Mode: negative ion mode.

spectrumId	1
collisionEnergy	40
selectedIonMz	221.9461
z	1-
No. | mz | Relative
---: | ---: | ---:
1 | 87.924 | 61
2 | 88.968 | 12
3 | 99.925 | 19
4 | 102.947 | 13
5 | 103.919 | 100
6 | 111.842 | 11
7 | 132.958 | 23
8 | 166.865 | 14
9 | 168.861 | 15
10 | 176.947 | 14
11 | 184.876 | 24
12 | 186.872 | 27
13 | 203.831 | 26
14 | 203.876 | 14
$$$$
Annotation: Likely inorganic or metal-containing ion. Retention 3.9 min.

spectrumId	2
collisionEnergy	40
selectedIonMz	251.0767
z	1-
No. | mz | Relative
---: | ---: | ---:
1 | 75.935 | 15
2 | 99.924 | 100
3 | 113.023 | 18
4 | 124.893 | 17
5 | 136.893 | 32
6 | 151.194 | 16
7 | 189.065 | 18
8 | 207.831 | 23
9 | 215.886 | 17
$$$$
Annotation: Likely inorganic or metal-containing ion. Retention 3.9 min.

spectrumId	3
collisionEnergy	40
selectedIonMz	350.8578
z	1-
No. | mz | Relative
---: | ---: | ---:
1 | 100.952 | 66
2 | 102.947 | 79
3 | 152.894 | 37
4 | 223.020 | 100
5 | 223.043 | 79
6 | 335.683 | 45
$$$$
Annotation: Likely inorganic or metal-containing ion. Retention 3.9 min.

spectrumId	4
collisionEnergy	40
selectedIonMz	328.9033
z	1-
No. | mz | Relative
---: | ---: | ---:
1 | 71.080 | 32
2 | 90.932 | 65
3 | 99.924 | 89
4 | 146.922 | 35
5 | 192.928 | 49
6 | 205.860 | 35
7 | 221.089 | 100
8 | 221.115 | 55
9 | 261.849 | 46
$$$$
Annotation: Likely inorganic or metal-containing ion. Retention 3.9 min.

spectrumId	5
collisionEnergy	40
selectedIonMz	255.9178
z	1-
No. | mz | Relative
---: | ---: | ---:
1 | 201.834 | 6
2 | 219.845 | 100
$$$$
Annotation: Likely inorganic or metal-containing ion. The spectrum may be mixed. Retention 3.9 min.

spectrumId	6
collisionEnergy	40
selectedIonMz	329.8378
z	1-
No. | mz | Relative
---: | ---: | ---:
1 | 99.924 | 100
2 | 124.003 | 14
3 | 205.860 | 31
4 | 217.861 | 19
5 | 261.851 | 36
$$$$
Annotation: Likely inorganic or metal-containing ion. Retention 3.9 min.

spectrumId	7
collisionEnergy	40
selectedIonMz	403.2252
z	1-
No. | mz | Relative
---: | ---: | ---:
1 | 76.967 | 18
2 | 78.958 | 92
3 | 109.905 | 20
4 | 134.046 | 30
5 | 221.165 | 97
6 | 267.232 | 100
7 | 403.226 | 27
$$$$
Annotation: Tentative composition C20H36O6P-. This scan alone may not settle the call. The spectrum may be mixed. Retention 4.0 min.
Possible structures for C20H37O6P [M-H]- (probability): CCCCCCC1CC1CCCCCCCC(=O)OCC1COP(=O)(O)O1 (37%); something else (63%)
Peak assignments: 78.958 = O3P-; 267.232 = C17H31O2-; 403.226 = C20H36O6P- (precursor)

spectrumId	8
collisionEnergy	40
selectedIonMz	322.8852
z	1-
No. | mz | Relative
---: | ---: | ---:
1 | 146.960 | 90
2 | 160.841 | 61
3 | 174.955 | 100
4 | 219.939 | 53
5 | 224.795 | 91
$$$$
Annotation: Likely inorganic or metal-containing ion. The spectrum may be mixed. Retention 4.0 min.

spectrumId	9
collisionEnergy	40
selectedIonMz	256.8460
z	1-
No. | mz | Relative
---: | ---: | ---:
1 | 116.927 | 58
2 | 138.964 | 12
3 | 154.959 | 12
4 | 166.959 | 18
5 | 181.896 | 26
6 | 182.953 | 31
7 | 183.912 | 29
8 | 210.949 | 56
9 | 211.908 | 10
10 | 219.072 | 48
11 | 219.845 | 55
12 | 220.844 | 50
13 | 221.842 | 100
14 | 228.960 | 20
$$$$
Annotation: Likely inorganic or metal-containing ion. The spectrum may be mixed. Retention 4.0 min.

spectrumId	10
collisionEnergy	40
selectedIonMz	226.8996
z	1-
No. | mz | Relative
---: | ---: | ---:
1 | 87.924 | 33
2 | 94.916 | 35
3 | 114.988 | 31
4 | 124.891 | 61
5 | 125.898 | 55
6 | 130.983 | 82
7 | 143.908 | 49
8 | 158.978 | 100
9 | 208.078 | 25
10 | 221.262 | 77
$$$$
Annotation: Likely inorganic or metal-containing ion. The spectrum may be mixed. Retention 4.0 min.

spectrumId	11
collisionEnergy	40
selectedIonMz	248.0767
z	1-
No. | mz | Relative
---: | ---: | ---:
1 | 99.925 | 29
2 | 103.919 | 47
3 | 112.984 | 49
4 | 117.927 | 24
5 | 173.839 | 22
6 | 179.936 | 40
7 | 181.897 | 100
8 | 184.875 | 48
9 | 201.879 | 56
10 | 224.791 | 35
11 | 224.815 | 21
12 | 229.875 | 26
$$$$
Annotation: Likely inorganic or metal-containing ion. The spectrum may be mixed. Retention 4.0 min.

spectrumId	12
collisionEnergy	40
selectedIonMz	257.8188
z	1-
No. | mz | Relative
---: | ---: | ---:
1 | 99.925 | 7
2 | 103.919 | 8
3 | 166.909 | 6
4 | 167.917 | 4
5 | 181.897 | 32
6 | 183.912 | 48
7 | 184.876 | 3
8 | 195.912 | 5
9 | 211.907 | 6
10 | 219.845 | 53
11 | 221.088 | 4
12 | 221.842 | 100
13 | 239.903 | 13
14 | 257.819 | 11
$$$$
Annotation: Likely inorganic or metal-containing ion. The spectrum may be mixed. Retention 4.0 min.

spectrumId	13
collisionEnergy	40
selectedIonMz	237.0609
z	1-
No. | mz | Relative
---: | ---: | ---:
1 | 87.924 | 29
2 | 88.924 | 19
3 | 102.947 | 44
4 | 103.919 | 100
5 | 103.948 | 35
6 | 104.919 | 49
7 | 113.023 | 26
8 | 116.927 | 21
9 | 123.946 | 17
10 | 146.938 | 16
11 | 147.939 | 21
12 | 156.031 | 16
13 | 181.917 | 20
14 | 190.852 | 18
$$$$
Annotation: Likely inorganic or metal-containing ion. The spectrum may be mixed. Retention 4.0 min.

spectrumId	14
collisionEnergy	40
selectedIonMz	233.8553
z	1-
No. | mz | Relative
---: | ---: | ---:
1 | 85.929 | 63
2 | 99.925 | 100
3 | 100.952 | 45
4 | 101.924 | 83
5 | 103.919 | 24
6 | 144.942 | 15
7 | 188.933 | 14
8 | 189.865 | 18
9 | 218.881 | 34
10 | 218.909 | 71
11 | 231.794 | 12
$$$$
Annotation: Likely inorganic or metal-containing ion. The spectrum may be mixed. Retention 4.0 min.

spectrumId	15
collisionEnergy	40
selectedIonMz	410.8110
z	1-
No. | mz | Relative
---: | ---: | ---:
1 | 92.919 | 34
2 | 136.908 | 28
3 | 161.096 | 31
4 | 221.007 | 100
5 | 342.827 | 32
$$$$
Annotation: Likely inorganic or metal-containing ion. Retention 4.0 min.

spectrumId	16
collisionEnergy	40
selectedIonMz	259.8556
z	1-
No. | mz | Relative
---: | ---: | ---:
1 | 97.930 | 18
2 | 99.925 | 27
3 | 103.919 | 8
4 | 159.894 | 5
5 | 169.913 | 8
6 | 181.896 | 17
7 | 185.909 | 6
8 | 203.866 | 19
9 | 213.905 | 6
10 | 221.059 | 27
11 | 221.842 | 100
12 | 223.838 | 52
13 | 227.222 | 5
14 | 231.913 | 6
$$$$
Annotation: Likely inorganic or metal-containing ion. The spectrum may be mixed. Retention 4.0 min.

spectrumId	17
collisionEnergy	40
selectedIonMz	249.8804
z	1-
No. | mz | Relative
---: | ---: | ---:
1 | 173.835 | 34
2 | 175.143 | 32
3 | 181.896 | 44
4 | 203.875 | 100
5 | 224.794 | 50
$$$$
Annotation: Likely inorganic or metal-containing ion. The spectrum may be mixed. Retention 4.0 min.

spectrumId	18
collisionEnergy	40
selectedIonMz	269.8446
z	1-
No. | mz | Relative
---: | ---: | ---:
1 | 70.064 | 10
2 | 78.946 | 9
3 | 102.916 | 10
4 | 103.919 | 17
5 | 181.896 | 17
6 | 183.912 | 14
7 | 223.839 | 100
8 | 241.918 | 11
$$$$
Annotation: Likely inorganic or metal-containing ion. Retention 4.0 min.

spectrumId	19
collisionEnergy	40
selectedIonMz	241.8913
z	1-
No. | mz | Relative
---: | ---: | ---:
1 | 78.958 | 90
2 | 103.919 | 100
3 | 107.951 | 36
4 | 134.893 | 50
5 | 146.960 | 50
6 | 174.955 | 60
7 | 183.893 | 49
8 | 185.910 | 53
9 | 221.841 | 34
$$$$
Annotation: Likely inorganic or metal-containing ion. The spectrum may be mixed. Retention 4.0 min.

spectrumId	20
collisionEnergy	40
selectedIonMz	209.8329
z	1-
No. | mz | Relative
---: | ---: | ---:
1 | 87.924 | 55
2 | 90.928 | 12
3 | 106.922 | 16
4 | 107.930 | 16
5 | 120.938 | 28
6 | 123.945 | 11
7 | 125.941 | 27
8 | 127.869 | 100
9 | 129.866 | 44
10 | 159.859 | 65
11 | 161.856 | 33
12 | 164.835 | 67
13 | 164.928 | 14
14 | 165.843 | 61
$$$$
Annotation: Likely inorganic or metal-containing ion. Retention 4.0 min.

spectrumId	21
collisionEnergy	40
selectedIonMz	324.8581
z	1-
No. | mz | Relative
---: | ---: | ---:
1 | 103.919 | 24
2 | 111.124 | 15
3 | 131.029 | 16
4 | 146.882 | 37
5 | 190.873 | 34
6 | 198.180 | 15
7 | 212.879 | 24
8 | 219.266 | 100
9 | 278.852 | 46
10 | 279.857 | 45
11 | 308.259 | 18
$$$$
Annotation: Likely inorganic or metal-containing ion. This scan alone may not settle the call. Retention 4.0 min.

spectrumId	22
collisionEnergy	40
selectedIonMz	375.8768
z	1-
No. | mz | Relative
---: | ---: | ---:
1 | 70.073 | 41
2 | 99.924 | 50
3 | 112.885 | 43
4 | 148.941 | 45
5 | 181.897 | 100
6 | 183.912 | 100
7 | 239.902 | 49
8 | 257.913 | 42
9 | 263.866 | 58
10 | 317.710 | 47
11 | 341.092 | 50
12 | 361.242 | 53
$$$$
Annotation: Likely inorganic or metal-containing ion. The spectrum may be mixed. Retention 4.0 min.

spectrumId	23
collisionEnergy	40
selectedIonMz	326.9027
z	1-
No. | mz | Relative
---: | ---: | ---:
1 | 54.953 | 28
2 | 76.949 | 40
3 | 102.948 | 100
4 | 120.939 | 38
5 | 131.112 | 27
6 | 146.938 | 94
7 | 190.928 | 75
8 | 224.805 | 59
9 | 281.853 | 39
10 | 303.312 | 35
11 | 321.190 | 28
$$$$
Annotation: Likely inorganic or metal-containing ion. Retention 4.0 min.

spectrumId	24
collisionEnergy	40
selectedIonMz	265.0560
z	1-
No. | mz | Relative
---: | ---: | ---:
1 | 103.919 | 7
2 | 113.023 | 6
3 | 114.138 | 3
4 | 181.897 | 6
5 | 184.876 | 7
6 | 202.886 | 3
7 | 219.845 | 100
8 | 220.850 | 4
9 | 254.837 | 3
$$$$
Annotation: Likely inorganic or metal-containing ion. Retention 4.0 min.

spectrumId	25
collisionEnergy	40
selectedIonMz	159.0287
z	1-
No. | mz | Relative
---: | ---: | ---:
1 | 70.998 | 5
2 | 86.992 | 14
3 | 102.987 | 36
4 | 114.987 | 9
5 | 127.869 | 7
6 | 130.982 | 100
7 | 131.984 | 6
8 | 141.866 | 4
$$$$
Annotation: Tentative composition C6H7O5-. This spectrum alone may not be enough to confirm it. Much of the strong signal is not assigned to this ion. The spectrum may be mixed. Retention 4.0 min.

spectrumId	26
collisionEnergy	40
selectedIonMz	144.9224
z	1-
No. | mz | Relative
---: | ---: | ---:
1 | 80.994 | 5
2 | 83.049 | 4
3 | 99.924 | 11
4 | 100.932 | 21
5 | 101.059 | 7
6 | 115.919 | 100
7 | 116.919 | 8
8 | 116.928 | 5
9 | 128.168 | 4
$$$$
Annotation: Likely inorganic or metal-containing ion. Retention 4.0 min.

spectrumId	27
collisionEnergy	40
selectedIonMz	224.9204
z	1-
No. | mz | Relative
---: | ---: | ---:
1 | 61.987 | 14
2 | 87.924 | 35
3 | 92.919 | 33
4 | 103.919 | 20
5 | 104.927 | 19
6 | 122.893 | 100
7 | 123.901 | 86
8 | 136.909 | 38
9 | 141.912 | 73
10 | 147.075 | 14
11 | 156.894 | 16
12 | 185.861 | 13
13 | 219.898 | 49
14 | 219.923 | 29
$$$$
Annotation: Likely inorganic or metal-containing ion. The spectrum may be mixed. Retention 4.0 min.

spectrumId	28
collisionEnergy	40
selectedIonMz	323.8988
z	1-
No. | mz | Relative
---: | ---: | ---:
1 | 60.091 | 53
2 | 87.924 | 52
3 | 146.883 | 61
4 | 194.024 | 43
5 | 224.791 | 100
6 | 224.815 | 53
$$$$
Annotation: Likely inorganic or metal-containing ion. Retention 4.0 min.

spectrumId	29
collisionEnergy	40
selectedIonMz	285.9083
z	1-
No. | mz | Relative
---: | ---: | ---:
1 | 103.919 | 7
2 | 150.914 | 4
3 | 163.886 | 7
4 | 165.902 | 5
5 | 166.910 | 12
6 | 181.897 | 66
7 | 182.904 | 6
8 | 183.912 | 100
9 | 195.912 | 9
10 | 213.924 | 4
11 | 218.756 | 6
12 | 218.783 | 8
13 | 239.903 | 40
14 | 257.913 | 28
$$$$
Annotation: Likely inorganic or metal-containing ion. Retention 4.0 min.

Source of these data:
Source: Edwardsiella tarda
MS platform: Agilent 6470A
Preparation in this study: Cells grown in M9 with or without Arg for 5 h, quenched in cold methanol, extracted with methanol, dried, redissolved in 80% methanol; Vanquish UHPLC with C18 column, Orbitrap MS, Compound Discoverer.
Sample: treatment: exogenous L-arginine; medium: M9 minimal medium; material: Bacterial cells; strain: ATCC 15947; time: 5 h
Data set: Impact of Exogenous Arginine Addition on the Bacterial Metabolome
